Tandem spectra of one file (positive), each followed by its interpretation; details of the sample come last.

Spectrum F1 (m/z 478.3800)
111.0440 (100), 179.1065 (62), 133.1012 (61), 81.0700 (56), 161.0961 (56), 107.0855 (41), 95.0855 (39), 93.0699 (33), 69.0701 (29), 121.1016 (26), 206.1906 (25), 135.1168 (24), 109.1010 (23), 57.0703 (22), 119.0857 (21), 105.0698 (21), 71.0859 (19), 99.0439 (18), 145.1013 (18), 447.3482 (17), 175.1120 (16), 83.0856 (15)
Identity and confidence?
Low-mass fragments fit 145.1013 C11H13+, 119.0857 C9H11+, 111.0440 C6H7O2+, 109.1010 C8H13+, 107.0855 C8H11+, 105.0698 C8H9+, 95.0855 C7H11+, 93.0699 C7H9+, 83.0856 C6H11+, 81.0700 C6H9+, 71.0859 C5H11+, 69.0701 C5H9+, 57.0703 C4H9+. Tentative formulas, best first: C29H53NO2P+ (score 0.30, explains 96%). RT 6.1 min.

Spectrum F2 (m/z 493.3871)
209.1172 (100, C12H17O3+), 149.0960 (34, C10H13O+), 493.3879 (30, C30H53O5+ precursor), 81.0700 (24, C6H9+), 191.1068 (23, C12H15O2+), 109.1012 (21, C8H13+), 125.0597 (19, C7H9O2+), 163.1119 (15, C11H15O+), 121.1012 (13), 101.0597 (11, C5H9O2+), 107.0856 (10, C8H11+), 131.0854 (10, C10H11+), 95.0855 (8, C7H11+), 145.1009 (8, C11H13+), 57.0703 (7, C4H9+), 135.1169 (7), 167.1069 (7, C10H15O2+), 101.0233 (7, C4H5O3+), 119.0854 (7, C9H11+), 99.0441 (7, C5H7O2+), 93.0698 (7, C7H9+), 97.0647 (6, C6H9O+)
What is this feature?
Ion formula probably C30H53O5+. Another ion of the same compound would help confirm this. RT 6.1 min.

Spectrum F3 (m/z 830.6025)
125.0961 (100), 189.1121 (91, C9H17O4+), 227.1279 (74, C12H19O4+), 97.1012 (68, C7H13+), 483.3684 (28, C28H51O6+), 369.2274 (24, C20H33O6+), 83.0857 (23, C6H11+), 539.3209 (22), 153.0911 (21, C9H13O2+), 81.0701 (21, C6H9+), 95.0855 (20, C7H11+), 107.0856 (19, C8H11+), 171.1017 (18, C9H15O3+), 109.1012 (17, C8H13+), 67.0546 (16, C5H7+), 313.2729 (15, C19H37O3+), 55.0547 (14, C4H7+), 57.0704 (13, C4H9+), 71.0858 (12, C5H11+), 143.1068 (12, C8H15O2+), 625.4685 (10, C36H65O8+), 79.0545 (9, C6H7+)
Identity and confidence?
Ion formula probably C45H84NO12+. RT 6.1 min.

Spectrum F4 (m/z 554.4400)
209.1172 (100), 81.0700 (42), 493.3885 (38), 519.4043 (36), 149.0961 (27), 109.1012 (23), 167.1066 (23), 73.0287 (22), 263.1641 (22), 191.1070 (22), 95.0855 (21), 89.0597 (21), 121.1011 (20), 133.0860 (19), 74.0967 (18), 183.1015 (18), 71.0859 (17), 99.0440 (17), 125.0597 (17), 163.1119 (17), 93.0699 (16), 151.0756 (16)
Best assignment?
Losses from the precursor: H2O + NH3 to 519.4043. Low-mass fragments fit 163.1119 C11H15O+, 149.0961 C10H13O+, 125.0597 C7H9O2+, 109.1012 C8H13+, 99.0440 C5H7O2+, 95.0855 C7H11+, 93.0699 C7H9+, 89.0597 C4H9O2+, 81.0700 C6H9+, 74.0967 C4H12N+, 73.0287 C3H5O2+, 71.0859 C5H11+. Possible markers: 89.0597 (polyethylene glycol unit). RT 6.1 min.

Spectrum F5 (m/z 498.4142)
179.1067 (100, C11H15O2+), 119.0855 (96, C9H11+), 133.1012 (69), 137.0961 (62, C9H13O+), 81.0700 (52, C6H9+), 87.0441 (46, C4H7O2+), 99.0441 (41, C5H7O2+), 141.0546 (38, C7H9O3+), 197.1171 (36, C11H17O3+), 161.0961 (26, C11H13O+), 109.1012 (24, C8H13+), 95.0856 (23, C7H11+), 151.1118 (22, C10H15O+), 211.1330 (19, C12H19O3+), 193.1223 (19, C12H17O2+), 93.0699 (16, C7H9+), 175.1118 (16, C12H15O+), 85.0285 (16, C4H5O2+), 113.0597 (15, C6H9O2+), 107.0855 (14, C8H11+), 101.0597 (13, C5H9O2+), 79.0544 (12, C6H7+)
Which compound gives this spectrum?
Ion formula probably C29H56NO5+. Another ion of the same compound would help confirm this. RT 6.2 min.

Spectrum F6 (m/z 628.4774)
99.0441 (100, C5H7O2+), 291.1586 (89, C17H23O4+), 81.0701 (88, C6H9+), 95.0856 (64, C7H11+), 109.1012 (51, C8H13+), 183.1018 (49, C10H15O3+), 309.1696 (44, C17H25O5+), 149.0962 (41, C10H13O+), 167.1066 (41, C10H15O2+), 109.0648 (40, C7H9O+), 165.0912 (39, C10H13O2+), 95.0492 (36, C6H7O+), 107.0855 (36, C8H11+), 57.0340 (34, C3H5O+), 59.0496 (34, C3H7O+), 93.0699 (34, C7H9+), 121.1010 (33), 147.1166 (29, C11H15+), 133.1012 (28), 71.0495 (28, C4H7O+), 57.0703 (26, C4H9+), 137.0961 (25, C9H13O+)
What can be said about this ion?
Ion formula probably C35H66NO8+. RT 6.2 min.

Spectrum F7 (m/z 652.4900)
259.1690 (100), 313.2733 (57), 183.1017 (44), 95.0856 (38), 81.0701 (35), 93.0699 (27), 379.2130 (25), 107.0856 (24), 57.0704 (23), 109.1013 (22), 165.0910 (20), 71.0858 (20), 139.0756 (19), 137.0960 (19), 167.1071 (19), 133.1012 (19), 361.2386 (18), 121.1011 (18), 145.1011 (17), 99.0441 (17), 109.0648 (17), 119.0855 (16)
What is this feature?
Low-mass fragments fit 145.1011 C11H13+, 119.0855 C9H11+, 109.1013 C8H13+, 109.0648 C7H9O+, 107.0856 C8H11+, 99.0441 C5H7O2+, 95.0856 C7H11+, 93.0699 C7H9+, 81.0701 C6H9+, 71.0858 C5H11+, 57.0704 C4H9+. Tentative formulas, best first: C34H71NO8P+ (score 0.25, explains 100%); C36H66N3O7+ (score 0.09, explains 100%). RT 6.2 min.

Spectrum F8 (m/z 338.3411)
83.0856 (100, C6H11+), 338.3415 (94, C22H44NO+ precursor), 97.1012 (93, C7H13+), 69.0702 (85, C5H9+), 57.0704 (62, C4H9+), 95.0855 (59, C7H11+), 81.0700 (54, C6H9+), 71.0858 (46, C5H11+), 135.1167 (44), 321.3148 (43, C22H41O+ (loss of NH3)), 111.1168 (42, C8H15+), 121.1011 (38), 109.1012 (38, C8H13+), 303.3041 (37, C22H39+ (loss of H2O + NH3)), 149.1326 (30, C11H17+ (loss of C11H27NO)), 114.0913 (30, C6H12NO+), 100.0757 (28, C5H10NO+), 85.1012 (28, C6H13+), 55.0547 (26, C4H7+), 97.0648 (25, C6H9O+), 111.0804 (24, C7H11O+), 107.0855 (24, C8H11+)
Annotation?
Likely formula C22H43NO ([M+H]+, ion C22H44NO+). Likely class: Fatty Acyls. RT 6.2 min.

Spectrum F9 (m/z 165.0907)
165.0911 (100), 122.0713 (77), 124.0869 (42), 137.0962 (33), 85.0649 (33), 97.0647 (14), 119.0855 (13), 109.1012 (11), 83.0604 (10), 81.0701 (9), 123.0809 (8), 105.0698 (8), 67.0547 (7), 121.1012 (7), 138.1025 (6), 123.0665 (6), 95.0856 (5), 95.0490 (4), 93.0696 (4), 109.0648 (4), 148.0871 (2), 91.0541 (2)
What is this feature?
The ion is C10H13O2+. RT 6.2 min.

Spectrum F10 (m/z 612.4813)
99.0441 (100, C5H7O2+), 149.0961 (66, C10H13O+), 293.1742 (63, C17H25O4+), 183.1016 (63, C10H15O3+), 411.3618 (58), 95.0855 (56, C7H11+), 93.0699 (56, C7H9+), 151.1117 (55, C10H15O+), 81.0701 (52, C6H9+), 111.0804 (45, C7H11O+), 167.1067 (41, C10H15O2+), 153.0910 (39, C9H13O2+), 165.0909 (37, C10H13O2+), 109.0648 (37, C7H9O+), 119.0855 (36, C9H11+), 121.1011 (36), 107.0855 (34, C8H11+), 275.1644 (34, C17H23O3+), 109.1012 (31, C8H13+), 137.0960 (29, C9H13O+), 135.1167 (25), 123.0805 (25)
What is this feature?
Ion formula probably C35H66NO7+. RT 6.2 min.

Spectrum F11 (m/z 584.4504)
167.1067 (100, C10H15O2+), 293.1742 (96, C17H25O4+), 149.0961 (90, C10H13O+), 195.1015 (77, C11H15O3+), 275.1638 (49, C17H23O3+), 81.0701 (25, C6H9+), 125.0961 (22), 139.0754 (22, C8H11O2+), 107.0855 (20, C8H11+), 111.0804 (18, C7H11O+), 137.0961 (17, C9H13O+), 153.0909 (15, C9H13O2+), 95.0855 (15, C7H11+), 177.0912 (13, C11H13O2+), 109.1012 (13, C8H13+), 93.0700 (12, C7H9+), 549.4151 (12, C33H57O6+ (loss of H2O + NH3)), 121.1012 (11), 99.0440 (11, C5H7O2+), 165.0913 (11, C10H13O2+), 311.1852 (11, C17H27O5+), 183.1019 (11, C10H15O3+)
Annotation?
Ion formula probably C33H62NO7+. RT 6.2 min.

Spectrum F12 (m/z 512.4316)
99.0441 (100, C5H7O2+), 211.1328 (83, C12H19O3+), 193.1223 (71, C12H17O2+), 175.1117 (58, C12H15O+), 133.1011 (50), 101.0597 (40, C5H9O2+), 113.0597 (37, C6H9O2+), 85.0649 (35, C5H9O+), 147.1167 (21, C11H15+), 151.1118 (17, C10H15O+), 129.0545 (15, C6H9O3+), 157.1011 (15, C12H13+), 55.0547 (14, C4H7+), 105.0699 (12, C8H9+), 165.1275 (12, C11H17O+), 83.0493 (9, C5H7O+), 81.0700 (9, C6H9+), 119.0855 (9, C9H11+), 83.0856 (8, C6H11+), 95.0855 (8, C7H11+), 127.0753 (7, C7H11O2+), 93.0699 (7, C7H9+)
Annotation?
Likely formula C30H54O5 ([M+NH4]+, ion C30H58NO5+). RT 6.2 min.

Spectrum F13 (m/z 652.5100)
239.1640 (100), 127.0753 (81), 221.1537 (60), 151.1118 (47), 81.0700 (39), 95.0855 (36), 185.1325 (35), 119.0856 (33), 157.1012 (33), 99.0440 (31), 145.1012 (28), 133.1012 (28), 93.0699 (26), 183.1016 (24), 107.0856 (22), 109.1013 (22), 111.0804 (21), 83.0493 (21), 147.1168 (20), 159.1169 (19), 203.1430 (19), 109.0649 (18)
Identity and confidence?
Low-mass fragments fit 159.1169 C12H15+, 157.1012 C12H13+, 151.1118 C10H15O+, 147.1168 C11H15+, 145.1012 C11H13+, 127.0753 C7H11O2+, 119.0856 C9H11+, 109.1013 C8H13+, 109.0649 C7H9O+, 107.0856 C8H11+, 99.0440 C5H7O2+, 95.0855 C7H11+, 93.0699 C7H9+, 83.0493 C5H7O+, 81.0700 C6H9+. RT 6.2 min.

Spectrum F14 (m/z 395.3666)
395.3673 (100, C29H47+ precursor), 145.1012 (65, C11H13+), 81.0700 (62, C6H9+), 159.1169 (58, C12H15+), 133.1011 (41), 95.0855 (37, C7H11+), 147.1168 (37, C11H15+), 71.0858 (25, C5H11+), 69.0702 (23, C5H9+), 57.0704 (23, C4H9+), 109.1012 (23, C8H13+), 107.0855 (21, C8H11+), 173.1325 (20, C13H17+), 83.0856 (19, C6H11+), 85.1013 (19, C6H13+), 105.0699 (19, C8H9+), 131.0856 (17, C10H11+), 93.0699 (17, C7H9+), 97.1012 (17, C7H13+), 121.1012 (17), 119.0855 (14, C9H11+), 111.1168 (14, C8H15+)
Identity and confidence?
Likely formula C29H50O2 ([M+H-2H2O]+, ion C29H47+). Likely class: Steroids and steroid derivatives. RT 6.3 min.

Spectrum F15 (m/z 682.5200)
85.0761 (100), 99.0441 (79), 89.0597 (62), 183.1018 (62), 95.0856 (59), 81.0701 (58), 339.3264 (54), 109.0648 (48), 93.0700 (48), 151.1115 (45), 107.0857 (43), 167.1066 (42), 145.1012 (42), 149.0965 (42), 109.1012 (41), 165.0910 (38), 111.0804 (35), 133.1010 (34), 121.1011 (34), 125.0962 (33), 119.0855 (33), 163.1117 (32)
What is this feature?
Low-mass fragments fit 149.0965 C10H13O+, 145.1012 C11H13+, 119.0855 C9H11+, 109.1012 C8H13+, 109.0648 C7H9O+, 107.0857 C8H11+, 99.0441 C5H7O2+, 95.0856 C7H11+, 93.0700 C7H9+, 89.0597 C4H9O2+, 85.0761 C4H9N2+, 81.0701 C6H9+. Possible markers: 89.0597 (polyethylene glycol unit). RT 6.3 min.

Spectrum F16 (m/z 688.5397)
189.1120 (100, C9H17O4+), 125.0960 (94), 341.3053 (71, C21H41O3+), 97.1012 (65, C7H13+), 369.2277 (54, C20H33O6+), 81.0701 (44, C6H9+), 227.1273 (37, C12H19O4+), 95.0855 (37, C7H11+), 109.1013 (36, C8H13+), 83.0858 (35, C6H11+), 107.0855 (35, C8H11+), 653.4977 (33, C38H69O8+ (loss of H2O + NH3)), 57.0703 (30, C4H9+), 71.0859 (29, C5H11+), 85.1012 (21, C6H13+), 153.0912 (20, C9H13O2+), 387.2357 (20), 143.1063 (20, C8H15O2+), 67.0547 (20, C5H7+), 171.1026 (19, C9H15O3+), 69.0702 (19, C5H9+), 121.1013 (18)
What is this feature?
Ion formula probably C38H74NO9+. RT 6.3 min.

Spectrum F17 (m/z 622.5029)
137.0960 (100, C9H13O+), 183.1016 (98, C10H15O3+), 95.0855 (94, C7H11+), 81.0701 (74, C6H9+), 93.0698 (63, C7H9+), 107.0857 (62, C8H11+), 133.1013 (56), 149.0961 (55, C10H13O+), 99.0442 (54, C5H7O2+), 109.1012 (53, C8H13+), 151.1117 (52, C10H15O+), 195.1011 (51, C11H15O3+), 155.1068 (45, C9H15O2+), 165.0906 (43, C10H13O2+), 119.0856 (39, C9H11+), 153.0906 (35, C9H13O2+), 163.1112 (34, C11H15O+), 121.1011 (33), 123.0802 (33), 105.0700 (32, C8H9+), 159.1167 (32, C12H15+), 277.1792 (31, C17H25O3+)
What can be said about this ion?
Ion formula probably C37H68NO6+. RT 6.3 min.

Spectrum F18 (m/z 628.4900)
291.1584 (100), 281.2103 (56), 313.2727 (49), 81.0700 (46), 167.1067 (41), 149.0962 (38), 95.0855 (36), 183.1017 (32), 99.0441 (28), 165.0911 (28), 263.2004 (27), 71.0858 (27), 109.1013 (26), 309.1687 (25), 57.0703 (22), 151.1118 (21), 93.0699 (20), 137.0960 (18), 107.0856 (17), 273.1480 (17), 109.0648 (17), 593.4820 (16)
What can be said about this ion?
Low-mass fragments fit 151.1118 C10H15O+, 149.0962 C10H13O+, 109.1013 C8H13+, 109.0648 C7H9O+, 107.0856 C8H11+, 99.0441 C5H7O2+, 95.0855 C7H11+, 93.0699 C7H9+, 81.0700 C6H9+, 71.0858 C5H11+, 57.0703 C4H9+. Tentative formulas, best first: C39H66NO5+ (score 0.19, explains 100%). RT 6.3 min.

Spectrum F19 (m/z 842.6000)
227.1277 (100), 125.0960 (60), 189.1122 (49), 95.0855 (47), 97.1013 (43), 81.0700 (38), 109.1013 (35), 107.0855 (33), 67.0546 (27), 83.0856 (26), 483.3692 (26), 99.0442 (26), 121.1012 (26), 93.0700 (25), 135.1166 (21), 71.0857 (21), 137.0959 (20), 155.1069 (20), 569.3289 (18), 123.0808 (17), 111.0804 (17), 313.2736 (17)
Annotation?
Low-mass fragments fit 155.1069 C9H15O2+, 109.1013 C8H13+, 107.0855 C8H11+, 99.0442 C5H7O2+, 97.1013 C7H13+, 95.0855 C7H11+, 93.0700 C7H9+, 83.0856 C6H11+, 81.0700 C6H9+, 71.0857 C5H11+, 67.0546 C5H7+. RT 6.3 min.

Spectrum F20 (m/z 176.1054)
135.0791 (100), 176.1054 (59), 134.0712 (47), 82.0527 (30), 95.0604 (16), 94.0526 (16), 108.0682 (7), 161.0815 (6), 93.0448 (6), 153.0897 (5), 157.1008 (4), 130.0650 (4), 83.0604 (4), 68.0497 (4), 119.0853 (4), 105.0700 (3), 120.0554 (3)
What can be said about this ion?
Low-mass fragments fit 134.0712 C7H8N3+. RT 6.3 min.

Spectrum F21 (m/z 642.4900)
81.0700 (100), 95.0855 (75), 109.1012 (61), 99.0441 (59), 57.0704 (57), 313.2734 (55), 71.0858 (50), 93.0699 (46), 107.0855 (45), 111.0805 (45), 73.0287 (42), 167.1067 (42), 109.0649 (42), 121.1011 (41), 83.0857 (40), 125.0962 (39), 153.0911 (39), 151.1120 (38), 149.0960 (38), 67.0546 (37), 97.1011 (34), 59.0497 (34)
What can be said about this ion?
Low-mass fragments fit 151.1120 C10H15O+, 111.0805 C7H11O+, 109.1012 C8H13+, 109.0649 C7H9O+, 107.0855 C8H11+, 99.0441 C5H7O2+, 97.1011 C7H13+, 95.0855 C7H11+, 93.0699 C7H9+, 83.0857 C6H11+, 81.0700 C6H9+, 73.0287 C3H5O2+, 71.0858 C5H11+, 67.0546 C5H7+, 59.0497 C3H7O+, 57.0704 C4H9+. Tentative formulas, best first: C43H64NO3+ (score 0.12, explains 100%). RT 6.3 min.

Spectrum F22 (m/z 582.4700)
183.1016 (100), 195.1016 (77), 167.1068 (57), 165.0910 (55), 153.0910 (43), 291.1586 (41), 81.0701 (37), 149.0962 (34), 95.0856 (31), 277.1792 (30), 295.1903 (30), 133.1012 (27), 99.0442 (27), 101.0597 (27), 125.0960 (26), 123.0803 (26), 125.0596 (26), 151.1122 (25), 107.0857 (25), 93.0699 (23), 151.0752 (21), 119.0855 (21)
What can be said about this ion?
Low-mass fragments fit 151.1122 C10H15O+, 149.0962 C10H13O+, 119.0855 C9H11+, 107.0857 C8H11+, 101.0597 C5H9O2+, 99.0442 C5H7O2+, 95.0856 C7H11+, 93.0699 C7H9+, 81.0701 C6H9+. Tentative formulas, best first: C34H64NO6+ (score 0.43, explains 100%). RT 6.3 min.

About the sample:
Organism or sample type: Homo sapiens
MS platform: Q Exactive
Clinical group: healthy
Extract: ethanol-water (9:1)
Method: C18 positive ESI, Q Exactive
Material: feces
Data set: Amerindians UrbanizationGradient
